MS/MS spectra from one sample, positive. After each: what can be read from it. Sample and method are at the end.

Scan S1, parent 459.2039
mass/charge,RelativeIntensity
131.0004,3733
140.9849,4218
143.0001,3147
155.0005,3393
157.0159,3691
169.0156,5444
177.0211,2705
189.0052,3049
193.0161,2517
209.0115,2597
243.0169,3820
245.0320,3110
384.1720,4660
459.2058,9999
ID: Likely metal adduct ion. Retention time: 7.3 min.

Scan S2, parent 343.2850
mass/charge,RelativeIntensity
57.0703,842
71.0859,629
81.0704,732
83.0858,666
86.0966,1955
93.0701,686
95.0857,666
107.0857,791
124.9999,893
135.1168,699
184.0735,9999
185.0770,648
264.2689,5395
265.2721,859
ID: Fragments with one fitting formula: 135.1168 C10H15+, 107.0857 C8H11+, 95.0857 C7H11+, 93.0701 C7H9+, 86.0966 C5H12N+, 83.0858 C6H11+, 81.0704 C6H9+, 71.0859 C5H11+, 57.0703 C4H9+. Retention time: 7.5 min.

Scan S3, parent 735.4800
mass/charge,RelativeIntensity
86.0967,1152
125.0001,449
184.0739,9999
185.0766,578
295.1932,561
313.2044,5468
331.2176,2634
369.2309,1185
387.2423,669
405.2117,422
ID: Fragments with one fitting formula: 86.0967 C5H12N+. Tentative formulas, best first: C40H67N2O10+ (91% of fragment height). Retention time: 7.7 min.

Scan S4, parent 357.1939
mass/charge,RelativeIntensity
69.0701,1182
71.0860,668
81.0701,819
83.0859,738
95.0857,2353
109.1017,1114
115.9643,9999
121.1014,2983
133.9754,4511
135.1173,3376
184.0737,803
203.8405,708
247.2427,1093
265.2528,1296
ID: Fragments with one fitting formula: 135.1173 C10H15+, 121.1014 C9H13+, 109.1017 C8H13+, 95.0857 C7H11+, 83.0859 C6H11+, 81.0701 C6H9+, 71.0860 C5H11+, 69.0701 C5H9+. Retention time: 8.4 min.

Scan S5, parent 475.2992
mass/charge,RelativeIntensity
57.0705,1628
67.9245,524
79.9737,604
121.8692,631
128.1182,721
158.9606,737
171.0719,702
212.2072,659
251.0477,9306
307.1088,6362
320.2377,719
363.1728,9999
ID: [M+H]+ of C28H43O4P; best candidate, uncertain: bis(2,4-ditert-butylphenyl) hydrogen phosphate, CC(C)(C)c1ccc(OP(=O)(O)Oc2ccc(C(C)(C)C)cc2C(C)(C)C)c(C(C)(C)C)c1. Class: Organic phosphoric acids and derivatives. Retention time: 8.9 min.
Peaks: 57.0705: C4H9+; 251.0477: C12H12O4P+; 307.1088: C16H20O4P+; 363.1728: C20H28O4P+
Candidates for C28H43O4P [M+H]+, with the chance of each: bis(2,4-ditert-butylphenyl) hydrogen phosphate, CC(C)(C)c1ccc(OP(=O)(O)Oc2ccc(C(C)(C)C)cc2C(C)(C)C)c(C(C)(C)C)c1 (56%); none of these (44%)

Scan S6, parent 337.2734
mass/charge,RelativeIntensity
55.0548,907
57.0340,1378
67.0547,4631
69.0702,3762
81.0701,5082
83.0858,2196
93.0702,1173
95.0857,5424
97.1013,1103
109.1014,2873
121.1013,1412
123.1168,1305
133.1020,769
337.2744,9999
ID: A weak lead: MG 18:2, C21H38O4, [M+H-H2O]+. Retention time: 11.0 min.
Peaks: 55.0548: C4H7+; 57.0340: C3H5O+; 67.0547: C5H7+; 69.0702: C5H9+; 81.0701: C6H9+; 83.0858: C6H11+; 93.0702: C7H9+; 95.0857: C7H11+; 97.1013: C7H13+; 109.1014: C8H13+; 121.1013: C9H13+; 123.1168: C9H15+; 133.1020: C10H13+; 337.2744: C21H37O3+ precursor

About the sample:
Organism: Mus musculus
Acquired on: Q Exactive
Extract: methanol-water (1:1)
Method: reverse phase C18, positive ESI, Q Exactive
Project: ABX 3D Mouse Plates 1-16
